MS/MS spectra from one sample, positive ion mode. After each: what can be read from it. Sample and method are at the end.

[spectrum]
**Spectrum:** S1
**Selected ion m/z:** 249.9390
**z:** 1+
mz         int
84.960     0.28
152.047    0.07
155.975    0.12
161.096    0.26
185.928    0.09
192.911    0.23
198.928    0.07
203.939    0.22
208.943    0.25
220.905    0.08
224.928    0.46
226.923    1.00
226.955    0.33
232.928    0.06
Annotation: Reads as inorganic or metal-containing ion. Retention time: 7.9 min.

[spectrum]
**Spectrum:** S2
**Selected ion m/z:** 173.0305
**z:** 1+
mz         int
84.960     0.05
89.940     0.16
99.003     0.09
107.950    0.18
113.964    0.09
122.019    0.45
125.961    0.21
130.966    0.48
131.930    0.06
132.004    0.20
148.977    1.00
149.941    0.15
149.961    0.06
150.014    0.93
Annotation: Reads as inorganic or metal-containing ion. Retention time: 7.9 min.

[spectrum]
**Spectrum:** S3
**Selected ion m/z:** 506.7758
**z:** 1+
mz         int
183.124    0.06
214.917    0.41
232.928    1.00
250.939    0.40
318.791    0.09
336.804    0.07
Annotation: Reads as inorganic or metal-containing ion. Retention time: 7.9 min.

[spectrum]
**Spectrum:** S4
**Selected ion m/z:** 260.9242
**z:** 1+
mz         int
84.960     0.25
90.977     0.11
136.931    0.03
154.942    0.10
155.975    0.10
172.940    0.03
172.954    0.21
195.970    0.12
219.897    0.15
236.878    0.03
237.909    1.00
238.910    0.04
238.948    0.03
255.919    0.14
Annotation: Reads as inorganic or metal-containing ion. Retention time: 7.9 min.

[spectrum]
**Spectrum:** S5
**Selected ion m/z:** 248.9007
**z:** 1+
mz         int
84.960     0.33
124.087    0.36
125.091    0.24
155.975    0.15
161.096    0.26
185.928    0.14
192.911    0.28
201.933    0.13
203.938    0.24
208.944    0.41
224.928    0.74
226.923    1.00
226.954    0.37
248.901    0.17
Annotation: Reads as inorganic or metal-containing ion. Retention time: 7.9 min.

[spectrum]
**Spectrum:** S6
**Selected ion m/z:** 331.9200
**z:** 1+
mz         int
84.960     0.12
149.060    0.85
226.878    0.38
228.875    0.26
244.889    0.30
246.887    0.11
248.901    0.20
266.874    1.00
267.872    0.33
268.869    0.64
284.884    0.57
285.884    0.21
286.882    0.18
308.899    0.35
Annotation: Reads as inorganic or metal-containing ion. Retention time: 7.9 min.

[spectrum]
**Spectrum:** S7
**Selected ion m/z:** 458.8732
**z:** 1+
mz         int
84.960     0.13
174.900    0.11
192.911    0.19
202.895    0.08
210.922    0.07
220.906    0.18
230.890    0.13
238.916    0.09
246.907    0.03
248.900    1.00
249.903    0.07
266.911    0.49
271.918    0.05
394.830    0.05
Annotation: Reads as inorganic or metal-containing ion. Retention time: 7.8 min.

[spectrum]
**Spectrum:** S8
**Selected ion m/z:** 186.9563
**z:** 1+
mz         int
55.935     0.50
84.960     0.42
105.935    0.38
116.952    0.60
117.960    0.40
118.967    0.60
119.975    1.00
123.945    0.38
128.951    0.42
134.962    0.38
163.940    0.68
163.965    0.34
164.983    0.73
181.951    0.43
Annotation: Reads as inorganic or metal-containing ion. Retention time: 7.9 min.

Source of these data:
Acquired on: Q Exactive
Preparation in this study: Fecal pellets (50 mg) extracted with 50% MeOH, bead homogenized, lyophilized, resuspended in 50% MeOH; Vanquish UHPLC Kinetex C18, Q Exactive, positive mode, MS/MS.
Material: food
Run type: medium control
Project: ONR RatStudy
Tags: Sleep Deprivation
